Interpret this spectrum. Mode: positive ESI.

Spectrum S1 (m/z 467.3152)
69.0705=358 C5H9+|74.0970=196|95.0859=102 C7H11+|107.0858=75 C8H11+|109.1014=108 C8H13+|121.1013=78|133.1012=132|149.0233=999 C8H5O3+|149.0960=89 C10H13O+|150.0266=69|173.1324=103 C13H17+|217.0859=69 C13H13O3+|235.0963=219 C13H15O4+|321.1698=244
Result: Ion formula probably C30H43O4+. Retention 9.5 min.

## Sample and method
Source given for the study: environmental samples
Instrument: Q Exactive HF
Preparation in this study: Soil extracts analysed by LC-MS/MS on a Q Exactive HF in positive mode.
Sample: setting: forest; material: forest soil; method: positive mode LC-MS/MS, Q Exactive HF
Dataset: Tuebingen Forest Soil Meta-Metabolome
Accession: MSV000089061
